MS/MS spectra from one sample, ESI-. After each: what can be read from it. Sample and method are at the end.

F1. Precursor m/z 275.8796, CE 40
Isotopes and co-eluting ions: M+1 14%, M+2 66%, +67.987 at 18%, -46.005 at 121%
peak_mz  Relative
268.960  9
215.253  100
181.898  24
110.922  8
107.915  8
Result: Likely inorganic or metal-containing ion. This scan alone may not settle the call. (p = 0.78). RT = 0.9 min

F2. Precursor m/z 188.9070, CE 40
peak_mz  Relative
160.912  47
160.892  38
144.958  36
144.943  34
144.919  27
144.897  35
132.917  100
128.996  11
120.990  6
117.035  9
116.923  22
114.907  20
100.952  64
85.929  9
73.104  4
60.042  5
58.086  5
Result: Likely inorganic or metal-containing ion. (p = 0.80) The spectrum may be mixed. RT = 0.8 min

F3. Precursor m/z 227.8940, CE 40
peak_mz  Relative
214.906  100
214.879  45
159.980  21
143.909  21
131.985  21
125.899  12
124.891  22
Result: Likely inorganic or metal-containing ion. (p = 0.65). RT = 0.9 min

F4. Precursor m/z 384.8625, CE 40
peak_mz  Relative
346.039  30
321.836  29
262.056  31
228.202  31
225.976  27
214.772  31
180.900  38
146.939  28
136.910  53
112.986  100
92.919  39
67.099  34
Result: Likely inorganic or metal-containing ion. (p = 0.65) The spectrum may be mixed. RT = 0.8 min

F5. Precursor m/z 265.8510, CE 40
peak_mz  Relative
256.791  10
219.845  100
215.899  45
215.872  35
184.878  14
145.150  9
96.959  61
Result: Likely inorganic or metal-containing ion. (p = 0.80) The spectrum may be mixed. RT = 0.8 min

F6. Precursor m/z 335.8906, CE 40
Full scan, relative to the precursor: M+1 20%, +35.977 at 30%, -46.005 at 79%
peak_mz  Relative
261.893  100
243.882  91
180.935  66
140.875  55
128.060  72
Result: Likely inorganic or metal-containing ion. (p = 0.65). RT = 0.8 min

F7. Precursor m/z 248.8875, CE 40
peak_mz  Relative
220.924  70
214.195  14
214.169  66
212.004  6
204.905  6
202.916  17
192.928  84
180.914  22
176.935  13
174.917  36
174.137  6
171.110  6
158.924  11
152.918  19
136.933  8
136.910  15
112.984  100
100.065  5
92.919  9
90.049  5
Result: Likely inorganic or metal-containing ion. (p = 0.80) The spectrum may be mixed. RT = 0.8 min

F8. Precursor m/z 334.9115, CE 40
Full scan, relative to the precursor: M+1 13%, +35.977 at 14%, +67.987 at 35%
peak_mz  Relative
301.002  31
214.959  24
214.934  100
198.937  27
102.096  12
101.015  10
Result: Likely inorganic or metal-containing ion. (p = 0.65). RT = 0.9 min

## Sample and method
Organism: Triticum aestivum
Mass spectrometer: Thermo Q Exactive HF-X Orbitrap
Method: negative polarity, C18
Material: grain
Extract: 80% methanol
Strain: Zhoumai 22
Sample: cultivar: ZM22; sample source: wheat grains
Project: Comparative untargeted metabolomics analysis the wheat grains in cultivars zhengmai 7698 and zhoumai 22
